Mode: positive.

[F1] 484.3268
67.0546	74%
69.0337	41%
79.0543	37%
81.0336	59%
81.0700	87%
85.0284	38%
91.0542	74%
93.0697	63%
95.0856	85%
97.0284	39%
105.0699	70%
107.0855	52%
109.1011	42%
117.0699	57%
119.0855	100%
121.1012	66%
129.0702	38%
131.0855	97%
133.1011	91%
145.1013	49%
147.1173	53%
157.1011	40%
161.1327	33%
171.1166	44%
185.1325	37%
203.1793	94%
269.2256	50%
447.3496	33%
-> Likely formula C26H42O7 ([M+NH4]+, ion C26H46NO7+). Eluted at 6.6 min.
Peaks:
67.0546: C5H7+
69.0337: C4H5O+
79.0543: C6H7+
81.0336: C5H5O+
81.0700: C6H9+
85.0284: C4H5O2+
91.0542: C7H7+
93.0697: C7H9+
95.0856: C7H11+
97.0284: C5H5O2+
105.0699: C8H9+
107.0855: C8H11+
109.1011: C8H13+
117.0699: C9H9+
119.0855: C9H11+
121.1012: C9H13+
129.0702: C10H9+
131.0855: C10H11+
133.1011: C10H13+
145.1013: C11H13+
147.1173: C11H15+
157.1011: C12H13+
161.1327: C12H17+
171.1166: C13H15+
185.1325: C14H17+
203.1793: C15H23+

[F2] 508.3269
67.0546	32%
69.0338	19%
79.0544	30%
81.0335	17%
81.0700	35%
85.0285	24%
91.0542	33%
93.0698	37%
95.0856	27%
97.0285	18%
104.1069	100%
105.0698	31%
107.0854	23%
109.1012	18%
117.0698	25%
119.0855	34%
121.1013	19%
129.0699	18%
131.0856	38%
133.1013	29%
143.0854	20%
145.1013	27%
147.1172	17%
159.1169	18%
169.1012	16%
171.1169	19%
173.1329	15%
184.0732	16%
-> Best ion formula, uncertain: C28H46NO7+. Eluted at 6.6 min.
Peaks:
67.0546: C5H7+
69.0338: C4H5O+
79.0544: C6H7+
81.0335: C5H5O+
81.0700: C6H9+
85.0285: C4H5O2+
91.0542: C7H7+
93.0698: C7H9+
95.0856: C7H11+
97.0285: C5H5O2+
104.1069: C5H14NO+
105.0698: C8H9+
107.0854: C8H11+
109.1012: C8H13+
117.0698: C9H9+
119.0855: C9H11+
121.1013: C9H13+
129.0699: C10H9+
131.0856: C10H11+
133.1013: C10H13+
143.0854: C11H11+
145.1013: C11H13+
147.1172: C11H15+
159.1169: C12H15+
169.1012: C13H13+
171.1169: C13H15+
173.1329: C13H17+
184.0732: C9H12O4+•

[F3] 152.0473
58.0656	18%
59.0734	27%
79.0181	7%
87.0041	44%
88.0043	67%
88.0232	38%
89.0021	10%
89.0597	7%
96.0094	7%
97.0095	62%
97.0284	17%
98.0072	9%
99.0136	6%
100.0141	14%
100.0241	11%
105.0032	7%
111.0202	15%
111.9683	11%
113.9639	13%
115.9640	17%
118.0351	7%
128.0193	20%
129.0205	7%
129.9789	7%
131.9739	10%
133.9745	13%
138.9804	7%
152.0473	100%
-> Fragments with one fitting formula: 97.0284 C5H5O2+, 89.0597 C4H9O2+, 79.0181 C5H3O+, 58.0656 C3H8N+. Formula: undetermined. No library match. Eluted at 6.6 min.

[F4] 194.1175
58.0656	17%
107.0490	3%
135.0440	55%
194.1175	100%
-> Tentatively (4-carboxyphenyl)methyl-trimethylazanium, C[N+](C)(C)Cc1ccc(C(=O)O)cc1 (C11H16NO2, [M]+). Eluted at 6.7 min.
Structure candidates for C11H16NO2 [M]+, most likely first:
(4-carboxyphenyl)methyl-trimethylazanium, C[N+](C)(C)Cc1ccc(C(=O)O)cc1 0.58
(3-carboxyphenyl)methyl-trimethylazanium, C[N+](C)(C)Cc1cccc(C(=O)O)c1 0.06
none of these 0.36
Peaks:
58.0656: C3H8N+
107.0490: C7H7O+ loss of C4H9NO
135.0440: C8H7O2+ loss of C3H9N
194.1175: C11H16NO2+ precursor

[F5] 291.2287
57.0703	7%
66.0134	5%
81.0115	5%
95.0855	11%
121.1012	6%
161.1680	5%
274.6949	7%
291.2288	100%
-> Best ion formula, uncertain: C17H32NaO2+. This ion alone may not settle the call. Eluted at 6.7 min.
Peaks:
57.0703: C4H9+
95.0855: C7H11+
121.1012: C9H13+
291.2288: C17H32NaO2+ precursor

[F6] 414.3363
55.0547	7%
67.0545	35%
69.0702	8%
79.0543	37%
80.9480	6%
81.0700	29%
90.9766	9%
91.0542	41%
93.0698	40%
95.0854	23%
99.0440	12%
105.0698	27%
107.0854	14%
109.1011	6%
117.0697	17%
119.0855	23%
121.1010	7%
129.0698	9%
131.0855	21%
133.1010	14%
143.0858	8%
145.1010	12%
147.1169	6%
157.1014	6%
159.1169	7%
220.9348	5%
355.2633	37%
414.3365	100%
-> Likely the lipid FA 22:6 ester of choline (C27H44NO2, [M]+). Eluted at 6.7 min.
Peaks:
55.0547: C4H7+
67.0545: C5H7+
69.0702: C5H9+
79.0543: C6H7+
81.0700: C6H9+
91.0542: C7H7+
93.0698: C7H9+
95.0854: C7H11+
99.0440: C5H7O2+
105.0698: C8H9+
107.0854: C8H11+
109.1011: C8H13+
117.0697: C9H9+
119.0855: C9H11+
121.1010: C9H13+
129.0698: C10H9+
131.0855: C10H11+
133.1010: C10H13+
143.0858: C11H11+
145.1010: C11H13+
147.1169: C11H15+
157.1014: C12H13+
159.1169: C12H15+
355.2633: C24H35O2+ loss of C3H9N
414.3365: C27H44NO2+ precursor

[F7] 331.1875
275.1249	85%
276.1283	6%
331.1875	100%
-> Best ion formula, uncertain: C18H28NaO4+. This scan alone may not settle the call. Eluted at 6.7 min.
Peaks:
275.1249: C14H20NaO4+ loss of C4H8
331.1875: C18H28NaO4+ precursor

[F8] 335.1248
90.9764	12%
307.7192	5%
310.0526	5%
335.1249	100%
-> Best ion formula, uncertain: C19H20NaO4+. This scan alone may not settle the call. Eluted at 6.7 min.

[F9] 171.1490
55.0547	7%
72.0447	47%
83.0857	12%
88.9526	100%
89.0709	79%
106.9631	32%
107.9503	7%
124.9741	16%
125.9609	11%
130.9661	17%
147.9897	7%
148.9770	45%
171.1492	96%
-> Likely formula C9H18N2O ([M+H]+, ion C9H19N2O+). Eluted at 6.7 min.

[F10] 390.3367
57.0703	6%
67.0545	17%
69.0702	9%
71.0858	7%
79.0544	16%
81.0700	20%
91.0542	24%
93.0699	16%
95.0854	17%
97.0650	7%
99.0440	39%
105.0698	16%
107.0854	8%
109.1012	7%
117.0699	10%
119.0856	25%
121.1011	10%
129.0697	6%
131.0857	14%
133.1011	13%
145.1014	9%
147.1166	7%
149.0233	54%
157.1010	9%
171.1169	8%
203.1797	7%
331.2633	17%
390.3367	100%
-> Best ion formula, uncertain: C25H44NO2+. Eluted at 6.7 min.
Peaks:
57.0703: C4H9+
67.0545: C5H7+
69.0702: C5H9+
71.0858: C5H11+
79.0544: C6H7+
81.0700: C6H9+
91.0542: C7H7+
93.0699: C7H9+
95.0854: C7H11+
97.0650: C6H9O+
99.0440: C5H7O2+
105.0698: C8H9+
107.0854: C8H11+
109.1012: C8H13+
117.0699: C9H9+
119.0856: C9H11+
121.1011: C9H13+
129.0697: C10H9+
131.0857: C10H11+
133.1011: C10H13+
145.1014: C11H13+
147.1166: C11H15+
157.1010: C12H13+
171.1169: C13H15+
203.1797: C15H23+
331.2633: C22H35O2+ loss of C3H9N
390.3367: C25H44NO2+ precursor

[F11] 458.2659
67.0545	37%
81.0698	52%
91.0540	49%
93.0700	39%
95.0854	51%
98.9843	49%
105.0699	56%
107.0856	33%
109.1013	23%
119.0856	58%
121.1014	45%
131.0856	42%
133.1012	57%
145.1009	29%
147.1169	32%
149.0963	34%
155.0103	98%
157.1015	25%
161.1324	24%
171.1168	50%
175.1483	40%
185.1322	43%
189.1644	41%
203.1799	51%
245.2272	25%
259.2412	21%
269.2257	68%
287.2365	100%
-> Tentative formulas, best first: C23H41NO6P+ (100% of fragment height). If right, neutral C23H40NO6P, [M+H]+. Under C23H41NO6P+: peaks explained: 287.2365 C20H31O+, 269.2257 C20H29+, 259.2412 C19H31+, 245.2272 C18H29+, 203.1799 C15H23+, 189.1644 C14H21+, 185.1322 C14H17+, 175.1483 C13H19+, 171.1168 C13H15+, 161.1324 C12H17+, 157.1015 C12H13+, 155.0103 C3H8O5P+, 149.0963 C10H13O+, 147.1169 C11H15+, 145.1009 C11H13+, 133.1012 C10H13+, 131.0856 C10H11+, 121.1014 C9H13+, 119.0856 C9H11+, 109.1013 C8H13+, 107.0856 C8H11+, 105.0699 C8H9+, 98.9843 H4O4P+, 95.0854 C7H11+, 93.0700 C7H9+, 91.0540 C7H7+, 81.0698 C6H9+, 67.0545 C5H7+. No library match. Eluted at 6.8 min.

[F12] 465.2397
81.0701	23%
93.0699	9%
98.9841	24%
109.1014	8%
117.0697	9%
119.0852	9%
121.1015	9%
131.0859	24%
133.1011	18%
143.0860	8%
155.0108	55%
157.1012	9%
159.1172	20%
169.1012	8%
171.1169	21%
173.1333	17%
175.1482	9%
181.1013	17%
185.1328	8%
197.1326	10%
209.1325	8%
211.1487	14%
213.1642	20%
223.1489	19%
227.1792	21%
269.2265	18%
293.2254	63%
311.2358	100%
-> Fragments with one fitting formula: 173.1333 C13H17+, 171.1169 C13H15+, 169.1012 C13H13+, 159.1172 C12H15+, 157.1012 C12H13+, 143.0860 C11H11+, 133.1011 C10H13+, 131.0859 C10H11+, 121.1015 C9H13+, 119.0852 C9H11+, 117.0697 C9H9+, 109.1014 C8H13+, 93.0699 C7H9+, 81.0701 C6H9+. Tentative formulas, best first: C25H38O6P+ (100% of fragment height). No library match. Eluted at 6.8 min.

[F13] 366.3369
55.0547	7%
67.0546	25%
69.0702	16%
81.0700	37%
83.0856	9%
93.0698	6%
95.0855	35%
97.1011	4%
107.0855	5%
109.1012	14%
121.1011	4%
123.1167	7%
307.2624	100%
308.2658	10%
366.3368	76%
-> Tentatively the lipid FA 18:2 ester of choline (C23H44NO2, [M]+). Eluted at 6.8 min.
Peaks:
55.0547: C4H7+
67.0546: C5H7+
69.0702: C5H9+
81.0700: C6H9+
83.0856: C6H11+
93.0698: C7H9+
95.0855: C7H11+
97.1011: C7H13+
107.0855: C8H11+
109.1012: C8H13+
121.1011: C9H13+
123.1167: C9H15+
307.2624: C20H35O2+ loss of C3H9N
366.3368: C23H44NO2+ precursor

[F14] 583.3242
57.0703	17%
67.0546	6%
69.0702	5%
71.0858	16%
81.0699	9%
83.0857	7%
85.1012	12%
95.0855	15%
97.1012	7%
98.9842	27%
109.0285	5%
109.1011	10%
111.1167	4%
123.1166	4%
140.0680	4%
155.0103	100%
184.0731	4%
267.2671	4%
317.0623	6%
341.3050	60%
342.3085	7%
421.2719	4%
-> Likely the lipid LPI 18:0 (C27H53O12P, [M+H-H2O]+). Eluted at 6.8 min.
Peaks:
57.0703: C4H9+
67.0546: C5H7+
69.0702: C5H9+
71.0858: C5H11+
81.0699: C6H9+
83.0857: C6H11+
85.1012: C6H13+
95.0855: C7H11+
97.1012: C7H13+
98.9842: H4O4P+
109.0285: C6H5O2+
109.1011: C8H13+
111.1167: C8H15+
123.1166: C9H15+
155.0103: C3H8O5P+
267.2671: C18H35O+
317.0623: C9H18O10P+
341.3050: C21H41O3+
421.2719: C21H42O6P+

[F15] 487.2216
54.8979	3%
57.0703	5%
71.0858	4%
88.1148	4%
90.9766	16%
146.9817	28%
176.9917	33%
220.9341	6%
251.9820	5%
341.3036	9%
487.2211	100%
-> Best ion formula, uncertain: C22H41KO7P+. This ion alone may not settle the call. Eluted at 6.8 min.

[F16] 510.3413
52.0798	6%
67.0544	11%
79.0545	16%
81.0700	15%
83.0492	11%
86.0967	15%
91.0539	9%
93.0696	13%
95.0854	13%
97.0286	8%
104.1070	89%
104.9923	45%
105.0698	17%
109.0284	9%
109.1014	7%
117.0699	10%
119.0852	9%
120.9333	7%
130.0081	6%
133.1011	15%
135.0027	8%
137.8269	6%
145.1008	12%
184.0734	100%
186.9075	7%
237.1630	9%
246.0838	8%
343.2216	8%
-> Fragments with one fitting formula: 145.1008 C11H13+, 133.1011 C10H13+, 119.0852 C9H11+, 117.0699 C9H9+, 109.1014 C8H13+, 109.0284 C6H5O2+, 105.0698 C8H9+, 104.1070 C5H14NO+, 97.0286 C5H5O2+, 95.0854 C7H11+, 93.0696 C7H9+, 91.0539 C7H7+, 86.0967 C5H12N+, 83.0492 C5H7O+, 81.0700 C6H9+, 79.0545 C6H7+, 67.0544 C5H7+. Commonly read as 104.1070 (choline), though other structures fit. Formula: undetermined. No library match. Eluted at 6.8 min.

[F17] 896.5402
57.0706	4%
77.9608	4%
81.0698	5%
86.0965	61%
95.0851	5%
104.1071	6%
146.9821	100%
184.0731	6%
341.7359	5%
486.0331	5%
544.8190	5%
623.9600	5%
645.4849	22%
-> Fragments with one fitting formula: 104.1071 C5H14NO+, 86.0965 C5H12N+, 81.0698 C6H9+. Formula: undetermined. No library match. Eluted at 6.8 min.

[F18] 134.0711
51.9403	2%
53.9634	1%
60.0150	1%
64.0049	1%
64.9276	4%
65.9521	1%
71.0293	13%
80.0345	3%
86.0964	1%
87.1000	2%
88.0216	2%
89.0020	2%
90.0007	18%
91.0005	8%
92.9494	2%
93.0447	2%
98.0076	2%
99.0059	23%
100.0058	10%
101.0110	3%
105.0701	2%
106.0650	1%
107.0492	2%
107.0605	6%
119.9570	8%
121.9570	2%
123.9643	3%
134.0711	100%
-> The ion is C7H8N3+. This scan alone may not settle the call. Eluted at 6.8 min.

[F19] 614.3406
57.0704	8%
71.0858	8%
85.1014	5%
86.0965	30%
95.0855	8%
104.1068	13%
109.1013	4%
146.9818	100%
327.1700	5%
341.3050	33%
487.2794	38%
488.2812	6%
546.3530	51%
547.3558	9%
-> Fragments with one fitting formula: 104.1068 C5H14NO+, 95.0855 C7H11+, 86.0965 C5H12N+, 71.0858 C5H11+, 57.0704 C4H9+. Formula: undetermined. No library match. Eluted at 6.8 min.
